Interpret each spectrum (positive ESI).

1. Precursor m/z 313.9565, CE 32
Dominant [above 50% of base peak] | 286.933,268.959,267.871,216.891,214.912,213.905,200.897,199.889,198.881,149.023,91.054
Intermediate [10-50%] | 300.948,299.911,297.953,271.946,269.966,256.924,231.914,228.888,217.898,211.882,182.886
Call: Likely inorganic or metal-containing ion. Confidence 0.80. Observed at 1124 s.

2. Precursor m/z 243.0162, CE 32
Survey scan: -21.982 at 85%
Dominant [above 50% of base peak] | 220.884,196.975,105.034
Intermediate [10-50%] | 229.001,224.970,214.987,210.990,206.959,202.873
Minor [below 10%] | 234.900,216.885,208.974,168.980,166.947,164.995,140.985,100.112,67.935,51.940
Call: Likely inorganic or metal-containing ion. Confidence 0.80. Observed at 1124 s.

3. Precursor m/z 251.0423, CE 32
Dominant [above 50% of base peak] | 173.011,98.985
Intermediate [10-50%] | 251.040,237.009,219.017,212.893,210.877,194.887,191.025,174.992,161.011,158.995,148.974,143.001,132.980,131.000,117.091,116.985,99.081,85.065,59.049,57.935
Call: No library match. No formula scored well. Losses from the precursor: CH4O to 219.017. Fragments with one fitting formula: 99.081 C6H11O+, 85.065 C5H9O+, 59.049 C3H7O+. The spectrum may be mixed. Observed at 1123 s.

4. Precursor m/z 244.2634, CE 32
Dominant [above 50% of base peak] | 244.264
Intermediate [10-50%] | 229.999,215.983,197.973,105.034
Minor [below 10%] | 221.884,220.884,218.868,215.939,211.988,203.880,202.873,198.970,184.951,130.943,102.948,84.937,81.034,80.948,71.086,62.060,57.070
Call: Ion C15H34NO+, likely [M+H]+ of C15H33NO; structure open. The spectrum may be mixed. Observed at 1124 s.

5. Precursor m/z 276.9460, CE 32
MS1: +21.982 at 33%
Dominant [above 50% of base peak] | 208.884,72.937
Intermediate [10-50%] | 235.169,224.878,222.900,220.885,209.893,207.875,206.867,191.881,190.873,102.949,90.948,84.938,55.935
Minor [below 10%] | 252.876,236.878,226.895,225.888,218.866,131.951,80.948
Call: Likely inorganic or metal-containing ion. Confidence 0.80. Observed at 1124 s.

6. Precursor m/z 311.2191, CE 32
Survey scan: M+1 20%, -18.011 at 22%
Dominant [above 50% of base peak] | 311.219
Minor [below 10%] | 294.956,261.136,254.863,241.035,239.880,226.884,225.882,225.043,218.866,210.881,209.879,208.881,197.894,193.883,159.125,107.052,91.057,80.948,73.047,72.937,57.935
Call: Likely magnesium adduct ion: MgC18H32ONa+. A better scan would help confirm this. Confidence 0.95. Observed at 1124 s.

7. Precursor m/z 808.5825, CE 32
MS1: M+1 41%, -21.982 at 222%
Dominant [above 50% of base peak] | 146.982 [C2H5NaO4P+]
Intermediate [10-50%] | 808.582 [precursor],749.510 [C41H75NaO8P+ loss of C3H9N],625.516,603.534,86.096 [C5H12N+]
Minor [below 10%] | 184.074,109.102 [C8H13+],95.086 [C7H11+],83.086 [C6H11+],81.070 [C6H9+],69.070 [C5H9+],67.055 [C5H7+]
Call: Ion C44H84NNaO8P+, likely [M+Na]+ of C44H84NO8P; structure open. Confidence 0.72. Observed at 1123 s.

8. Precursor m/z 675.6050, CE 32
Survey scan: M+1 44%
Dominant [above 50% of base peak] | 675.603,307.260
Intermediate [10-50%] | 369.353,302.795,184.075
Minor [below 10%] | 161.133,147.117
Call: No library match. No formula scored well. Fragments with one fitting formula: 161.133 C12H17+, 147.117 C11H15+. Observed at 1123 s.

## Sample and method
Mass spectrometer: Thermo Q Exactive HF-X Orbitrap
Study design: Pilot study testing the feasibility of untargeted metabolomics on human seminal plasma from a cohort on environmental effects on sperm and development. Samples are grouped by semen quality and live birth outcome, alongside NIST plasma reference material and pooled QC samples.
Run type: pooled QC
This injection: material: Seminal plasma; chromatography: Reversed phase; Acquity UPLC HSS T3 C18 (100 x 2.1mm, 1.8um)
Study: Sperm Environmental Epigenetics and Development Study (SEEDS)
